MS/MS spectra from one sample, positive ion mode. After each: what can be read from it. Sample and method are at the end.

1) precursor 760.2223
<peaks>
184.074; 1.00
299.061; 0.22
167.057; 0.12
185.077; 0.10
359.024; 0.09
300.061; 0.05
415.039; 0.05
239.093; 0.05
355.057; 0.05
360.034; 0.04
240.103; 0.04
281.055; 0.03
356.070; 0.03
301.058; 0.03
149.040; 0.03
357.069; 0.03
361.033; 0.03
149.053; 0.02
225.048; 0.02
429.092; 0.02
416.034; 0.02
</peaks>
Likely siloxane background ion. (p = 0.95). Retention 3.9 min.

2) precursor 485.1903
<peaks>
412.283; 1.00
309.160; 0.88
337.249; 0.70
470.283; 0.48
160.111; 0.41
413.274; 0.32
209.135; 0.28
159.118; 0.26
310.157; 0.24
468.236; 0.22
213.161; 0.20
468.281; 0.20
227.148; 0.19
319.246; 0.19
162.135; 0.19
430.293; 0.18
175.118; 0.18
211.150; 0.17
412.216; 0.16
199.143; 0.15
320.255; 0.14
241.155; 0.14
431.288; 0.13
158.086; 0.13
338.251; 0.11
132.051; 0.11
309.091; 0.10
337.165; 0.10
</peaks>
Losses from the precursor: C6H8O6 to 309.160. Small ions: 160.111 C11H14N+. Formula: undetermined. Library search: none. Retention 4.5 min.

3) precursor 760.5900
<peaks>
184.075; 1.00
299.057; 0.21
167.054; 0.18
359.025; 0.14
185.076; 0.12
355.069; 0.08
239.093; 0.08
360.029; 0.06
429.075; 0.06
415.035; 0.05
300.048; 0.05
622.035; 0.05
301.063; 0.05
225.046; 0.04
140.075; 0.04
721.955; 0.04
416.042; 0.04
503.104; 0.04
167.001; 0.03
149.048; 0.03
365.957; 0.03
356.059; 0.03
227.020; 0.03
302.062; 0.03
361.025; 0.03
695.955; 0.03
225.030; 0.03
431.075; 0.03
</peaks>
Likely formula C42H82NO8P ([M+H]+, ion C42H83NO8P+). Likely class: Glycerophospholipids. (p = 0.88). Retention 12.8 min.
Peaks: 184.075 C12H10NO+

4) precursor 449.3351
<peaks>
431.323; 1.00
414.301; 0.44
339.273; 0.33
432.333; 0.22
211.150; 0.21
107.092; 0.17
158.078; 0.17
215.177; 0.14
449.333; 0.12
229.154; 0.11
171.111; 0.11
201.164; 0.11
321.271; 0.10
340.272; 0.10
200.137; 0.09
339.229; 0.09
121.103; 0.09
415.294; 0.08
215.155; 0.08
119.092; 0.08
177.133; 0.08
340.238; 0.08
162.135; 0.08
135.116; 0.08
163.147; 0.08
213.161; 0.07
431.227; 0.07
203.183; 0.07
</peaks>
Tentative composition C26H45N2O4+. (p = 0.80). Retention 4.2 min.
Peaks: 135.116 C10H15+; 163.147 C12H19+; 201.164 C15H21+; 213.161 C11H21N2O2+; 215.155 C14H19N2+; 229.154 C11H21N2O3+; 414.301 C26H40NO3+ loss of H2O + NH3; 415.294 C25H39N2O3+ loss of CH6O; 431.323 C26H43N2O3+ loss of H2O; 432.333 C26H44N2O3+•; 449.333 precursor

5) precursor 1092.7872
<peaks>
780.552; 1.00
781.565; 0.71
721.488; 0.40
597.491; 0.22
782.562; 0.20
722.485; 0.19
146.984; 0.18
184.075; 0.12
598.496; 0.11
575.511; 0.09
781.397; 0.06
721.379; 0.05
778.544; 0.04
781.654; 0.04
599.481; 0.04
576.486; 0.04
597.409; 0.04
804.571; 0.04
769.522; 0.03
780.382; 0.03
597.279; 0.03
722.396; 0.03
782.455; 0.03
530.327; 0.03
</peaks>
Likely the lipid PC O-19:0 (C27H56NO7P, [2M+NH4]+). This ion alone may not settle the call. (p = 0.71). Retention 6.2 min.

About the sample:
Source given for the study: animalia
MS platform: maXis
Preparation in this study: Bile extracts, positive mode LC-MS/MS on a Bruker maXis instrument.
Method: positive mode LC-MS/MS, maXis
Material: bile
Data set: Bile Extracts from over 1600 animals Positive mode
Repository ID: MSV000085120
